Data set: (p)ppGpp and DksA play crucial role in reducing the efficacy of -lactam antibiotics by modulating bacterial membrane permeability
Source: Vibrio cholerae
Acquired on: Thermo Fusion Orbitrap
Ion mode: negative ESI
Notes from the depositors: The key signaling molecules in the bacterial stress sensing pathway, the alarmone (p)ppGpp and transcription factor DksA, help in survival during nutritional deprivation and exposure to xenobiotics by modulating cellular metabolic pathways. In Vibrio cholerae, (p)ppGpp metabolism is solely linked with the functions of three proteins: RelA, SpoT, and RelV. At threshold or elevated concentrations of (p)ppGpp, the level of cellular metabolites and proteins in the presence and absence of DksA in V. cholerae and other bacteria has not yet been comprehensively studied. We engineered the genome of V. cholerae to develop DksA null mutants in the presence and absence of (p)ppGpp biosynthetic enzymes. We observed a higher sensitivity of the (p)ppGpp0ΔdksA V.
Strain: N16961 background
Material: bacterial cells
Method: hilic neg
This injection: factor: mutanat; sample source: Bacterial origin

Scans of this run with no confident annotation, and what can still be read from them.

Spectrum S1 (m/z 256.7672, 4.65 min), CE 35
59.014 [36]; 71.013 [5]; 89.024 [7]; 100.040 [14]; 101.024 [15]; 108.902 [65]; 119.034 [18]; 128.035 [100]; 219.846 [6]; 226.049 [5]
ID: Likely inorganic or metal-containing ion. This scan alone may not settle the call. Confidence 0.78. The spectrum may be mixed.

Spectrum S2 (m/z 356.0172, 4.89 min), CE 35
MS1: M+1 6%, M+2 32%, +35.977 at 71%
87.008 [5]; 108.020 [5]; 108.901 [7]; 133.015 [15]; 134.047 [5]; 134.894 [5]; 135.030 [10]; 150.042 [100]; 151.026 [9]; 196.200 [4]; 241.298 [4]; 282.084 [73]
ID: Unassigned.

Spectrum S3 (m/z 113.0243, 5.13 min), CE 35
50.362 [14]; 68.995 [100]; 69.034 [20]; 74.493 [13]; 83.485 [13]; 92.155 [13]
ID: C5H5O3-; most likely C5H6O3 as [M-H]-. No structure assigned. Much of the strong signal is not assigned to this ion. The spectrum may be mixed.

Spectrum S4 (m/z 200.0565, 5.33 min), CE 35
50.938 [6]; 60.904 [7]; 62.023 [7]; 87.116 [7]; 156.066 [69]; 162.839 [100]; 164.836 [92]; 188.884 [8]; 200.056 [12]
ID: Best ion formula, uncertain: C8H10NO5-. Much of the strong signal is not assigned to this ion. The spectrum may be mixed.

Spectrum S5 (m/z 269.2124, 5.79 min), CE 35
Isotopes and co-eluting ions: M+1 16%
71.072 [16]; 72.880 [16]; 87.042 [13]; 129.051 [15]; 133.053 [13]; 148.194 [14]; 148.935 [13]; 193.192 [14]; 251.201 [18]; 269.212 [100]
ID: Best ion formula, uncertain: C16H29O3-.

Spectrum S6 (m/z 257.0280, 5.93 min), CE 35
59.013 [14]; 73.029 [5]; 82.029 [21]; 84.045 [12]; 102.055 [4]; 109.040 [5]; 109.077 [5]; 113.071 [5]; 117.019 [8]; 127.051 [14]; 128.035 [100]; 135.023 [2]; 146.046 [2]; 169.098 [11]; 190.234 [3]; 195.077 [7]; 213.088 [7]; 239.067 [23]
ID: No annotation. The spectrum may be mixed.

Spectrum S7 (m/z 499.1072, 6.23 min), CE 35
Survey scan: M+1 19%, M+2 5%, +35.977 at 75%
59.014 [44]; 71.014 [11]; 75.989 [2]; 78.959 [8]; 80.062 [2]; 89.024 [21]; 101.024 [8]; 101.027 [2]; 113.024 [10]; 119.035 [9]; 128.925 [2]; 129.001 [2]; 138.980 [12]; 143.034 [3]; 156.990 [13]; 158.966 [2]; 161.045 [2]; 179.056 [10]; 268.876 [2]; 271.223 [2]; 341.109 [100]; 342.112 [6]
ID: Tentative formulas, best first: C15H24N4O13P- (score 0.33, explains 85%).

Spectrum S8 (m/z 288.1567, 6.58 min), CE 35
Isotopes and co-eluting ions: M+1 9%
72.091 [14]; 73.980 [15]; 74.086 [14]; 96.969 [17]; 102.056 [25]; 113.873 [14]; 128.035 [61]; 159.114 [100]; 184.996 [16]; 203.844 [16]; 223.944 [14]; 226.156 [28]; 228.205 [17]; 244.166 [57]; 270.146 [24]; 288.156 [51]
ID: C12H22N3O5-; most likely C12H23N3O5 as [M-H]-. No structure assigned. Class: Carboxylic acids and derivatives. Confidence 0.70.
Annotated peaks: 288.156 = C12H22N3O5- precursor; 244.166 = C11H22N3O3-; 226.156 = C11H20N3O2-; 159.114 = C7H15N2O2-; 128.035 = C5H6NO3-; 102.056 = C4H8NO2-
